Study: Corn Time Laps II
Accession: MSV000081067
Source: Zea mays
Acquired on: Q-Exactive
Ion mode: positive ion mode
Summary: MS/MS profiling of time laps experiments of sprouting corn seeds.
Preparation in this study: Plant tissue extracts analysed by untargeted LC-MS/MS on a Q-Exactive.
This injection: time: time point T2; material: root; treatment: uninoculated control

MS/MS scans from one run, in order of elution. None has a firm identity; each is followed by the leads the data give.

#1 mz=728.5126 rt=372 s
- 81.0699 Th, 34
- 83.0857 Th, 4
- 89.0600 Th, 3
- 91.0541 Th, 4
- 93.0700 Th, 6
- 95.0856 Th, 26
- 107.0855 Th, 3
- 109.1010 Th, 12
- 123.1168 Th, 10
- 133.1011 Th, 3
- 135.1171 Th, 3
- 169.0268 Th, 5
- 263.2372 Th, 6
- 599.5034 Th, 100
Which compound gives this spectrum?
Candidate ion formulas, none certain: C43H70NO8+ (score 0.19, explains 93%). Fragments with one fitting formula: 123.1168 C9H15+, 109.1010 C8H13+, 95.0856 C7H11+, 93.0700 C7H9+, 81.0699 C6H9+.

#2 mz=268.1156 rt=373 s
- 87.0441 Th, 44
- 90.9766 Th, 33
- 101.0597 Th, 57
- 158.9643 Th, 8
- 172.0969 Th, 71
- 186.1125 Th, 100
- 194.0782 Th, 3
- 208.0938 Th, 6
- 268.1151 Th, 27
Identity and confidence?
C11H19NNaO5+; most likely C11H19NO5 as [M+Na]+. No structure assigned. This ion alone may not settle the call.
Peak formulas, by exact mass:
m/z 87.0441 C4H7O2+ (loss of C7H12NNaO3)
m/z 101.0597 C5H9O2+ (loss of C6H10NNaO3)
m/z 172.0969 C8H14NO3+ (loss of C3H5NaO2)
m/z 186.1125 C9H16NO3+ (loss of C2H3NaO2)
m/z 208.0938 C9H15NNaO3+ (loss of C2H4O2)
m/z 268.1151 precursor

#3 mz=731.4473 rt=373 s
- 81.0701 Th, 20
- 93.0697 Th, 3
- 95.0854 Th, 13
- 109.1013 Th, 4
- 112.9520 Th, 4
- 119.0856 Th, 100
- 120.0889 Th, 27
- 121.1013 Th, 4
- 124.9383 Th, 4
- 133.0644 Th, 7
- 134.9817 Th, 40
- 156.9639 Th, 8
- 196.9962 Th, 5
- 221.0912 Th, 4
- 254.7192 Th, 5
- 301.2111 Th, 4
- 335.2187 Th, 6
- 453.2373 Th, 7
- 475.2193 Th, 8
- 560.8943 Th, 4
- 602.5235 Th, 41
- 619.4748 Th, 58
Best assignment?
Fragments with one fitting formula: 119.0856 C9H11+, 95.0854 C7H11+, 81.0701 C6H9+.
